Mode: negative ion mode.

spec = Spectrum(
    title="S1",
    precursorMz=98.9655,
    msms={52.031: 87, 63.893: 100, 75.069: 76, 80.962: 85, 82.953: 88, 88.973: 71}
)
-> Reads as inorganic or metal-containing ion. It comes off at 12.7 min. Collision energy 35.

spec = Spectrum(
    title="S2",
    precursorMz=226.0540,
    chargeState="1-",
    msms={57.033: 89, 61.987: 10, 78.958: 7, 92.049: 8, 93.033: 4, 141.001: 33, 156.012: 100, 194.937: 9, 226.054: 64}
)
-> Fragments with one fitting formula: 92.049 C6H6N-, 57.033 C3H5O-. It comes off at 12.9 min. Collision energy 35.

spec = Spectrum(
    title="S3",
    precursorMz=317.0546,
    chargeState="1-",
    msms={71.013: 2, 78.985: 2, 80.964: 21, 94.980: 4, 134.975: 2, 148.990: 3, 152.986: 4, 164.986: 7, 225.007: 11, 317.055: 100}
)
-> Fragments with one fitting formula: 71.013 C3H3O2-. Ranked ion formulas (unconfirmed): C10H13N4O6S- 0.11. It comes off at 12.5 min. Collision energy 35.

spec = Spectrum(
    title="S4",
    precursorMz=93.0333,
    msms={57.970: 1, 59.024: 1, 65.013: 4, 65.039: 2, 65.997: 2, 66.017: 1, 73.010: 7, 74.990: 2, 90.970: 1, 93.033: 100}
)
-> Precursor loses CO to 65.039. Fragments with one fitting formula: 65.039 C5H5-. It comes off at 13.1 min. Collision energy 35.

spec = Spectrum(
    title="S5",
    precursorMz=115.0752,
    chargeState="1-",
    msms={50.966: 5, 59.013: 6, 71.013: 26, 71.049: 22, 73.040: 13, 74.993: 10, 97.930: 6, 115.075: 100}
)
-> Fragments with one fitting formula: 73.040 C2H5N2O-, 71.013 C3H3O2-, 59.013 C2H3O2-. The spectrum may be mixed. It comes off at 12.6 min. Collision energy 35.

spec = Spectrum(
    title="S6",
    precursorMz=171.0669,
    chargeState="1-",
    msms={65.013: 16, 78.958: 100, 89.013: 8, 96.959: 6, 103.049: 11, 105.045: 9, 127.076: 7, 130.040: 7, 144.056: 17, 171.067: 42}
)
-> Tentative composition C9H7N4-. This spectrum alone may not be enough to confirm it. The spectrum may be mixed. It comes off at 12.5 min. Collision energy 35.

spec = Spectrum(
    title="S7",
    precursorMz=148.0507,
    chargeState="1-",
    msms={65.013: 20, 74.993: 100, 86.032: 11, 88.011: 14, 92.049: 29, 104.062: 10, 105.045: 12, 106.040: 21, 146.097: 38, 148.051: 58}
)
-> Precursor loses C2H2O to 106.040, HNCO to 105.045. Fragments with one fitting formula: 106.040 C5H4N3-, 105.045 C6H5N2-, 92.049 C6H6N-. It comes off at 12.8 min. Collision energy 35.

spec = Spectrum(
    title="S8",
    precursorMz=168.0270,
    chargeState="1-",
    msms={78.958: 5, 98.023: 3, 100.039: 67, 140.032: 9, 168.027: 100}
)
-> Reads as salt cluster ion (C5H7NO4Na-). It comes off at 12.5 min. Collision energy 35.

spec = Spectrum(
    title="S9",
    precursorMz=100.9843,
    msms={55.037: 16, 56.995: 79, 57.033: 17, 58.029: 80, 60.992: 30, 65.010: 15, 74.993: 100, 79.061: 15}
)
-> Precursor loses CO2 to 56.995. The spectrum may be mixed. It comes off at 13.3 min. Collision energy 35.

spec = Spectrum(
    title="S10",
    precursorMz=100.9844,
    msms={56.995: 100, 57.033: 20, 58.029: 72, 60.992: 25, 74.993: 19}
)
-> Precursor loses CO2 to 56.995. The spectrum may be mixed. It comes off at 12.4 min. Collision energy 35.

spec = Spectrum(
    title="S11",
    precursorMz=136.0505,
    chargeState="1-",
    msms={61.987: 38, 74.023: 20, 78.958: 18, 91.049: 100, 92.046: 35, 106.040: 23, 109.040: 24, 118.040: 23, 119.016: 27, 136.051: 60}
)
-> Precursor loses H2O to 118.040, HCN to 109.040, CH2O to 106.040. Fragments with one fitting formula: 118.040 C6H4N3-, 109.040 C5H5N2O-, 106.040 C5H4N3-. It comes off at 12.8 min. Collision energy 35.

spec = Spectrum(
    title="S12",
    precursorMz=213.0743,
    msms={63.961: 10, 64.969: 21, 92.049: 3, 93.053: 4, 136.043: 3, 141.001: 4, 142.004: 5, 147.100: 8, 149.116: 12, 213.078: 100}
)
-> Fragments with one fitting formula: 92.049 C6H6N-. The spectrum may be mixed. It comes off at 12.8 min. Collision energy 35.

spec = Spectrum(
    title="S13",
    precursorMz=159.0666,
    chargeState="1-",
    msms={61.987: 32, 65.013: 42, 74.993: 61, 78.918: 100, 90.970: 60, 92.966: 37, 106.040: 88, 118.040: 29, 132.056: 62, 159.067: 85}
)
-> Fragments with one fitting formula: 132.056 C7H6N3-, 118.040 C6H4N3-, 106.040 C5H4N3-. It comes off at 13.4 min. Collision energy 35.

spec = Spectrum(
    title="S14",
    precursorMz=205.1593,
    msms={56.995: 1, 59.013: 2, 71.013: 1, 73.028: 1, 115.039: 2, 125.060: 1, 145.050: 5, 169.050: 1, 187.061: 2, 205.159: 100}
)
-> No confident match or formula. It comes off at 12.7 min. Collision energy 35.

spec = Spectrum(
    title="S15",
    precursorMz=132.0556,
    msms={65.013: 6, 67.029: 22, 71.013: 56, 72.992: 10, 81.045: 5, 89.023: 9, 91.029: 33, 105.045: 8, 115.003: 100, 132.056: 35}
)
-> Fragments with one fitting formula: 105.045 C6H5N2-, 91.029 C5H3N2-. It comes off at 13.6 min. Collision energy 35.

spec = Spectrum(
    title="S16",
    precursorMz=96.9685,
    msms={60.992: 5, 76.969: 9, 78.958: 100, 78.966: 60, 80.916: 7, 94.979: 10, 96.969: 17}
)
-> Reads as inorganic or metal-containing ion. It comes off at 12.9 min. Collision energy 35.

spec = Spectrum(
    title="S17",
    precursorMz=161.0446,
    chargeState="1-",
    msms={59.013: (37, "C2H3O2-"), 71.013: (69, "C3H3O2- (loss of C3H6O3)"), 73.028: (74, "C3H5O2- (loss of C3H4O3)"), 80.916: 100, 94.963: 55, 99.044: (44, "C5H7O2- (loss of CH2O3)"), 101.023: (72, "C4H5O3- (loss of C2H4O2)"), 134.035: 36, 143.034: (54, "C6H7O4- (loss of H2O)"), 161.045: (80, "C6H9O5- precursor")}
)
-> Composition C6H9O5-; not identified further. It comes off at 12.7 min. Collision energy 35.

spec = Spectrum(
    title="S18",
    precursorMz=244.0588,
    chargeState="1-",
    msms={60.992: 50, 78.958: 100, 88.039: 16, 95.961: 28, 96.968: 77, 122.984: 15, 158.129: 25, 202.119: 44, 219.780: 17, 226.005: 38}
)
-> Ranked ion formulas (unconfirmed): C6H15NO7P- 0.79. The first would be C6H16NO7P as [M-H]-. Under C6H15NO7P-: fragment formulas: 122.984 C2H4O4P-, 96.968 H2O4P-, 88.039 C3H6NO2-, 78.958 O3P-, 60.992 CHO3-. It comes off at 12.6 min. Collision energy 35.

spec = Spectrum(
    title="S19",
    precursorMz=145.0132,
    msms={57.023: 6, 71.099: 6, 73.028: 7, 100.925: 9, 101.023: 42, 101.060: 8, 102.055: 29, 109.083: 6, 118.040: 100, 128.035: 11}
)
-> Precursor loses CO2 to 101.023. Fragments with one fitting formula: 101.023 C4H5O3-, 73.028 C3H5O2-. The spectrum may be mixed. It comes off at 13.0 min. Collision energy 35.

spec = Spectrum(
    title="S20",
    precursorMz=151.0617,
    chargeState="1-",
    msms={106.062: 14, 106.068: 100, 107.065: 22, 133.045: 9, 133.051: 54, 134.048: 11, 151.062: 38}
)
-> Precursor loses H2O to 133.051. Fragments with one fitting formula: 133.051 C6H5N4-. It comes off at 12.4 min. Collision energy 35.

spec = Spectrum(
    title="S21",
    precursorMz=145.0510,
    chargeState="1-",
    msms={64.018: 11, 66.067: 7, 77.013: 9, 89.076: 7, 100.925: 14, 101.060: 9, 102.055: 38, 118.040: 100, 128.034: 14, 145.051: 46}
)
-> Precursor loses HCN to 118.040. Fragments with one fitting formula: 118.040 C6H4N3-, 101.060 C5H9O2-, 64.018 C4H2N-. It comes off at 12.8 min. Collision energy 35.

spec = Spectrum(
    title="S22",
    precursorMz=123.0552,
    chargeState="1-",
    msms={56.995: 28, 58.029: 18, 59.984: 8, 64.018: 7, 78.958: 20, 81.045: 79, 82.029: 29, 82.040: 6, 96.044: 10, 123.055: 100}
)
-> Precursor loses C2H2O to 81.045. Fragments with one fitting formula: 96.044 C5H6NO-, 82.040 C3H4N3-, 82.029 C4H4NO-, 81.045 C4H5N2-, 64.018 C4H2N-. The spectrum may be mixed. It comes off at 13.4 min. Collision energy 35.

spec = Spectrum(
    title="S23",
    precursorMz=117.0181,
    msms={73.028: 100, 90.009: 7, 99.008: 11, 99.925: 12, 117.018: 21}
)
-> Precursor loses H2O to 99.008, CO2 to 73.028. Fragments with one fitting formula: 99.008 C4H3O3-, 73.028 C3H5O2-. It comes off at 13.0 min. Collision energy 35.

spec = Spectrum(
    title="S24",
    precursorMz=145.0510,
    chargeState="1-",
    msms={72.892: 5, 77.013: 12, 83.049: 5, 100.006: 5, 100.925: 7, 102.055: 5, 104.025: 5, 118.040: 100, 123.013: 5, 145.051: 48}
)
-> Precursor loses HCN to 118.040. Fragments with one fitting formula: 118.040 C6H4N3-. It comes off at 13.5 min. Collision energy 35.

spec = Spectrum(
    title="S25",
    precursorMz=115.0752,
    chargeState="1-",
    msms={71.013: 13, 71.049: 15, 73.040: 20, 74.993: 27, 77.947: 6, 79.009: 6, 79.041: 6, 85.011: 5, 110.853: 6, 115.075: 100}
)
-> Fragments with one fitting formula: 73.040 C2H5N2O-, 71.013 C3H3O2-. It comes off at 13.3 min. Collision energy 35.

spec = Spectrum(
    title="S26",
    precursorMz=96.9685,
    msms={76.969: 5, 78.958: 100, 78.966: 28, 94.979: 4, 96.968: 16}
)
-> Reads as inorganic or metal-containing ion. It comes off at 12.6 min. Collision energy 35.

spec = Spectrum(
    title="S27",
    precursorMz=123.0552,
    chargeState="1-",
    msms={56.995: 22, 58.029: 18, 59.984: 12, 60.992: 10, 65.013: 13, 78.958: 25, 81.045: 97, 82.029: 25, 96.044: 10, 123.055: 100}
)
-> Precursor loses HCN to 96.044, C2H2O to 81.045. Fragments with one fitting formula: 96.044 C5H6NO-, 82.029 C4H4NO-, 81.045 C4H5N2-. It comes off at 13.0 min. Collision energy 35.

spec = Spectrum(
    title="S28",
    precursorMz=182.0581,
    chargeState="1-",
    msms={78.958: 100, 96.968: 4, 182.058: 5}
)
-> Reads as inorganic or metal-containing ion. It comes off at 12.7 min. Collision energy 35.

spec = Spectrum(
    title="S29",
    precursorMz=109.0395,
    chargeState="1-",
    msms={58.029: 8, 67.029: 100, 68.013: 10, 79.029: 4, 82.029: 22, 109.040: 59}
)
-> Precursor loses HCN to 82.029, C2H2O to 67.029. Fragments with one fitting formula: 82.029 C4H4NO-, 68.013 C3H2NO-, 67.029 C3H3N2-. It comes off at 13.4 min. Collision energy 35.

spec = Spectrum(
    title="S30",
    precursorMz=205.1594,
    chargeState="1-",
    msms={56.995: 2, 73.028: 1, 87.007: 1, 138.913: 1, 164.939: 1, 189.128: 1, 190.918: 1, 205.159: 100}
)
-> No confident match or formula. It comes off at 13.1 min. Collision energy 35.

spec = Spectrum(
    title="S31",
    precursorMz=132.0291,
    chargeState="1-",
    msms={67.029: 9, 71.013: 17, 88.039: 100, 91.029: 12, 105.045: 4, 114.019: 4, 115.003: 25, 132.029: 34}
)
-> Precursor loses NH3 to 115.003, CO2 to 88.039. Fragments with one fitting formula: 115.003 C4H3O4-, 88.039 C3H6NO2-, 71.013 C3H3O2-, 67.029 C3H3N2-. It comes off at 12.8 min. Collision energy 35.

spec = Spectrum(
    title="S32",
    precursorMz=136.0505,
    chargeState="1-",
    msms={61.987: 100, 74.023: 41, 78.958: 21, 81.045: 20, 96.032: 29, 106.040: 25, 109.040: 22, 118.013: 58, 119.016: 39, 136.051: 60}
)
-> Precursor loses HCN to 109.040, CH2O to 106.040. Fragments with one fitting formula: 109.040 C5H5N2O-, 106.040 C5H4N3-, 81.045 C4H5N2-. It comes off at 13.4 min. Collision energy 35.

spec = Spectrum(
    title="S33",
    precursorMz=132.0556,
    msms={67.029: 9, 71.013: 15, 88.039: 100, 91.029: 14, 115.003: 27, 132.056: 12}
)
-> Fragments with one fitting formula: 91.029 C5H3N2-. The spectrum may be mixed. It comes off at 12.9 min. Collision energy 35.

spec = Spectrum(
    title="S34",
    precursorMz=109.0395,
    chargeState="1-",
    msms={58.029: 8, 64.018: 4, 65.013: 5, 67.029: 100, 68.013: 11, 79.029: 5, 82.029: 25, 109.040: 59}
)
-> Precursor loses HCN to 82.029, C2H2O to 67.029. Fragments with one fitting formula: 82.029 C4H4NO-, 68.013 C3H2NO-, 67.029 C3H3N2-. It comes off at 12.8 min. Collision energy 35.

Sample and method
MS platform: Q Exactive
Setting: Puget Sound seawater, 8 m depth, summer
Treatment: 13C7,15N-labelled homarine
Dose: 90 nM
Material: marine particulate matter on filter
Time: 24 hours
Method: HILIC negative mode DDA
Latitude and longitude as deposited: 48.15 N, 123.01 W
Title: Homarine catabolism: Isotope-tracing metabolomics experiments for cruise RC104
